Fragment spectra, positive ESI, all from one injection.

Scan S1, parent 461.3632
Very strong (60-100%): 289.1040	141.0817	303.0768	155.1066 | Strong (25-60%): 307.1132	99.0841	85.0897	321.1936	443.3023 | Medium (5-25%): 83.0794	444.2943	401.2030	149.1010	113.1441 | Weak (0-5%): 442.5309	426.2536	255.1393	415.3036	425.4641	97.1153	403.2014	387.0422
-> Ion formula probably C29H49O4+. A better scan would help confirm this. Much of the strong signal is not assigned to this ion. Eluted at 16.3 min.

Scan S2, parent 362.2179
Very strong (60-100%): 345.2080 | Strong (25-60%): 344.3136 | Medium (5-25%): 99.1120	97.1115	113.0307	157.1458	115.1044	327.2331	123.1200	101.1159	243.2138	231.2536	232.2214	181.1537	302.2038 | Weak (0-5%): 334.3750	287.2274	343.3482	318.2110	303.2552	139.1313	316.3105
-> Ion formula probably C17H32NO7+. A better scan would help confirm this. Much of the strong signal is not assigned to this ion. Eluted at 16.4 min.

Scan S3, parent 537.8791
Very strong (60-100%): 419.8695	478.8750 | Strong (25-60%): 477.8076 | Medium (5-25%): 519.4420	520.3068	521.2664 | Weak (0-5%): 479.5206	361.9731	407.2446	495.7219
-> Reads as inorganic or metal-containing ion. Eluted at 16.4 min.

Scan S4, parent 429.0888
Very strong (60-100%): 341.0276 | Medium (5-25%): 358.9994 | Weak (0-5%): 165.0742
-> Reads as siloxane background ion. A better scan would help confirm this. Eluted at 16.5 min.

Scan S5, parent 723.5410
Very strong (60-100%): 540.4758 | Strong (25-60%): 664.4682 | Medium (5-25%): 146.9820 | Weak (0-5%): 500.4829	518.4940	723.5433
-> Tentatively the lipid SM 34:2;O2 (C39H77N2O6P, [M+Na]+). Eluted at 16.5 min.
Assigned peaks: 723.5433 = precursor; 664.4682 = C36H68NNaO6P+ (C3H9N lost); 146.9820 = C2H5NaO4P+

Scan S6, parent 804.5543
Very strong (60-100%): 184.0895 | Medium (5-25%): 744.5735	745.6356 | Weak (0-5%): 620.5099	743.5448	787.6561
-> Ion C46H79NO8P+, likely [M+H]+ of C46H78NO8P; structure open. A better scan would help confirm this. Eluted at 16.5 min.

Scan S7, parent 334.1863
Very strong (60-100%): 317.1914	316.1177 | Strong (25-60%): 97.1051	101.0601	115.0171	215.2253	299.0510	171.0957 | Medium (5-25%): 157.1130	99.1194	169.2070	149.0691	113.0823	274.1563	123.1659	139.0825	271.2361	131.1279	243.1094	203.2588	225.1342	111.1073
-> Small ions: 113.0823 C4H9N4+, 101.0601 C5H9O2+. Eluted at 16.7 min.

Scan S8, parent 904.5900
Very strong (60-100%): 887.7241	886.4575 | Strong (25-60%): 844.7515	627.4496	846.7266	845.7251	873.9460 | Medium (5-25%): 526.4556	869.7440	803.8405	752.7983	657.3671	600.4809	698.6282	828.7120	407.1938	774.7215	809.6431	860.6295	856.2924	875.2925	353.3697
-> Ion formula probably C47H87NO13P+. Much of the strong signal is not assigned to this ion. Eluted at 17.0 min.

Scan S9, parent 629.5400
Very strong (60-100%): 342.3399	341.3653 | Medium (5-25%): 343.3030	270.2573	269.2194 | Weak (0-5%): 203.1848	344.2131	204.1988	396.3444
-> Ion formula probably C41H71O4+. The selected precursor is its M+2 isotope peak. Eluted at 17.0 min.

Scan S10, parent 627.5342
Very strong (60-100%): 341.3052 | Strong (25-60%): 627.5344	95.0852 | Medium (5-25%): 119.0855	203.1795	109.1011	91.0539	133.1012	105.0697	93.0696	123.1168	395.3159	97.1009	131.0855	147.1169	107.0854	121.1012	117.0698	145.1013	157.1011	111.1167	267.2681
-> Ion formula probably C41H71O4+. Eluted at 17.1 min.
Assigned peaks: 627.5344 = precursor; 395.3159 = C24H43O4+; 341.3052 = C21H41O3+; 267.2681 = C18H35O+; 203.1795 = C15H23+; 157.1011 = C12H13+; 147.1169 = C11H15+; 145.1013 = C11H13+; 133.1012 = C10H13+; 131.0855 = C10H11+; 123.1168 = C9H15+; 121.1012 = C9H13+; 119.0855 = C9H11+; 117.0698 = C9H9+; 111.1167 = C8H15+; 109.1011 = C8H13+; 107.0854 = C8H11+; 105.0697 = C8H9+; 97.1009 = C7H13+; 95.0852 = C7H11+; 93.0696 = C7H9+; 91.0539 = C7H7+

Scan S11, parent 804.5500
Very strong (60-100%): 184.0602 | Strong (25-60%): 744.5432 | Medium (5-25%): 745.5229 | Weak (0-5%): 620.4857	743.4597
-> Tentatively the lipid PC 38:7 (C46H78NO8P, [M+H]+). Eluted at 17.2 min.
Assigned peaks: 184.0602 = C8H10NO4+

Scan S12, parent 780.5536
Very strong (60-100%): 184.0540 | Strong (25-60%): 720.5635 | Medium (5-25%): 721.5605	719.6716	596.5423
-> Ion formula C44H79NO8P+; adduct and structure open. A better scan would help confirm this. Eluted at 17.3 min.

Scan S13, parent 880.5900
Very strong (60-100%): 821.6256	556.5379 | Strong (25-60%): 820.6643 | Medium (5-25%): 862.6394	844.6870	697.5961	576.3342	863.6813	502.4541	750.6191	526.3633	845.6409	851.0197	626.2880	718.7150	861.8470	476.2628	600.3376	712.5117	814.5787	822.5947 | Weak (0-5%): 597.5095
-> Ion formula probably C45H87NO13P+. Eluted at 17.3 min.

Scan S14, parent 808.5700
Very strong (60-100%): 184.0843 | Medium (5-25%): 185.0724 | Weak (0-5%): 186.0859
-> Ion formula probably C42H83NO11P+. A better scan would help confirm this. Eluted at 17.5 min.

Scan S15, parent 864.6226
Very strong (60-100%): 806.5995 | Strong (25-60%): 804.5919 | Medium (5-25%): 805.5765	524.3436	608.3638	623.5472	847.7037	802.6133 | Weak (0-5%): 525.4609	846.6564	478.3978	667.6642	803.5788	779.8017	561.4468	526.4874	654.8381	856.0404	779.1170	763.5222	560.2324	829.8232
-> Ion formula probably C46H90NO11S+. A better scan would help confirm this. Eluted at 17.5 min.

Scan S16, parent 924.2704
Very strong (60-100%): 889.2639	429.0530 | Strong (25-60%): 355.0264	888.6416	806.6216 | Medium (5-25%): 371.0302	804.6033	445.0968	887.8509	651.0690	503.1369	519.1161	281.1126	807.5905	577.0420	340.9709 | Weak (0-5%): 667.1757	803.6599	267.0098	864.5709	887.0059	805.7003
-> Reads as siloxane background ion. A better scan would help confirm this. Eluted at 17.7 min.

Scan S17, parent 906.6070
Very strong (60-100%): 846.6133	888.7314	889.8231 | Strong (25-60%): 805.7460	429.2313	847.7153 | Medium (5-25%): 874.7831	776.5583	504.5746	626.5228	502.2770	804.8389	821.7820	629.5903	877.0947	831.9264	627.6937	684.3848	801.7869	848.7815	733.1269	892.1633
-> Ion formula probably C47H89NO13P+. This ion alone may not settle the call. Eluted at 17.9 min.

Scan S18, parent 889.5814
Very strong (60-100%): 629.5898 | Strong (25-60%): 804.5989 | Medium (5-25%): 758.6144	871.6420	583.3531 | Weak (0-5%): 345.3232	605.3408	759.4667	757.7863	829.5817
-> Ion formula probably C47H86O13P+. A better scan would help confirm this. Eluted at 17.9 min.

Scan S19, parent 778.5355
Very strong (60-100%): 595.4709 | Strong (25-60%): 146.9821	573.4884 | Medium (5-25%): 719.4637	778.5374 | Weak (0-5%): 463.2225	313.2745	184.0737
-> Ion formula probably C42H78NNaO8P+. Likely class: Glycerophospholipids. Eluted at 18.0 min.
Assigned peaks: 778.5374 = precursor; 719.4637 = C39H69NaO8P+ (C3H9N lost); 573.4884 = C37H65O4+; 463.2225 = C23H37NaO6P+; 146.9821 = C2H5NaO4P+

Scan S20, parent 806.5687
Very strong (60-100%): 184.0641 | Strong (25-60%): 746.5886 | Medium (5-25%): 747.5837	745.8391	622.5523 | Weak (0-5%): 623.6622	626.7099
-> Ion formula probably C46H81NO8P+. Eluted at 18.1 min.

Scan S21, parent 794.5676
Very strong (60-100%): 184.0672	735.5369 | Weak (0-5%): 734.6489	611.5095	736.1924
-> Ion formula probably C45H81NO8P+. A better scan would help confirm this. Eluted at 18.1 min.

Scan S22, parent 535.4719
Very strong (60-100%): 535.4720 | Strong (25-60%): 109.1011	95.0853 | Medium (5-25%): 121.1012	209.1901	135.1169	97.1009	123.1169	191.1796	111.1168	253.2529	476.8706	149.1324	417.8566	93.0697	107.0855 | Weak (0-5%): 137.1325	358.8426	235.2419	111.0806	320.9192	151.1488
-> Ion formula probably C34H63O4+. Eluted at 18.2 min.
Assigned peaks: 535.4720 = precursor; 253.2529 = C17H33O+; 235.2419 = C17H31+; 209.1901 = C14H25O+; 191.1796 = C14H23+; 151.1488 = C11H19+; 149.1324 = C11H17+; 137.1325 = C10H17+; 135.1169 = C10H15+; 123.1169 = C9H15+; 121.1012 = C9H13+; 111.1168 = C8H15+; 111.0806 = C7H11O+; 109.1011 = C8H13+; 107.0855 = C8H11+; 97.1009 = C7H13+; 95.0853 = C7H11+; 93.0697 = C7H9+

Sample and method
Sample origin: Homo sapiens
Acquired on: LTQ Velos ETD
Run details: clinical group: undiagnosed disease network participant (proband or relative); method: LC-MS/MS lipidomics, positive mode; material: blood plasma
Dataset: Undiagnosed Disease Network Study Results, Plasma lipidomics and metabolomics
